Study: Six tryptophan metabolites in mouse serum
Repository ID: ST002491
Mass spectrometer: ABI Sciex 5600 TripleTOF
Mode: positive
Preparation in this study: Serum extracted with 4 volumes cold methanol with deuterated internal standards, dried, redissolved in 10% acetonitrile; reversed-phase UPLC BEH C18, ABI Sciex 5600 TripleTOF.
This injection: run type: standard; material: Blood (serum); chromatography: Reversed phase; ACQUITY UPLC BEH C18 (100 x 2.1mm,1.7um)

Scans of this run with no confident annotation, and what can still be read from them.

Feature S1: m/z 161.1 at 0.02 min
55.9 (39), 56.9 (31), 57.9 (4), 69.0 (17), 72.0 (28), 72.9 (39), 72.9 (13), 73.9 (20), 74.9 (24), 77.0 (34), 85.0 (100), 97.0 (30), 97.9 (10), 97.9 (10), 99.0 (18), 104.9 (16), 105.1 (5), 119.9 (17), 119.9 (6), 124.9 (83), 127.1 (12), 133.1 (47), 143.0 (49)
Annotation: Reads as inorganic or metal-containing ion. A better scan would help confirm this. (p = 0.78)

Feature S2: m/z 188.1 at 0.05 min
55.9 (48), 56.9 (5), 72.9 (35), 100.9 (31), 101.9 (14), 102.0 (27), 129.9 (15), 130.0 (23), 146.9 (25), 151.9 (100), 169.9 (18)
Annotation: Reads as inorganic or metal-containing ion. A better scan would help confirm this. (p = 0.78)

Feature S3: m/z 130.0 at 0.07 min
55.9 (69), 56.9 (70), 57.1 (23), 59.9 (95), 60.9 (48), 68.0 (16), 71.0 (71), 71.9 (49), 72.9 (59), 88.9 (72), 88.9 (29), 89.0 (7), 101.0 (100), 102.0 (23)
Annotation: Reads as inorganic or metal-containing ion. A better scan would help confirm this. (p = 0.78)

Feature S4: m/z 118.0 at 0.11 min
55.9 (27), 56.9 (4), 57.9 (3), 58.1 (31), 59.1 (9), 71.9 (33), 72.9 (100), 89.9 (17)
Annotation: Reads as inorganic or metal-containing ion. A better scan would help confirm this. (p = 0.78)

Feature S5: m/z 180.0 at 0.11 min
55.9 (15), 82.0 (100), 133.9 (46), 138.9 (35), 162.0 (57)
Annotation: Reads as inorganic or metal-containing ion. A better scan would help confirm this. (p = 0.78)

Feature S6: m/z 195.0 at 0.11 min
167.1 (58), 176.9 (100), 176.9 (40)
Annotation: Reads as inorganic or metal-containing ion. A better scan would help confirm this. (p = 0.78)

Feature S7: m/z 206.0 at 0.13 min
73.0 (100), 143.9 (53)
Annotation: Reads as inorganic or metal-containing ion. A better scan would help confirm this. (p = 0.78)

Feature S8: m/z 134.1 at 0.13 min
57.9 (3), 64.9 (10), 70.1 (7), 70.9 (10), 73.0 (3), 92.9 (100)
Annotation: Reads as inorganic or metal-containing ion. A better scan would help confirm this. (p = 0.75)
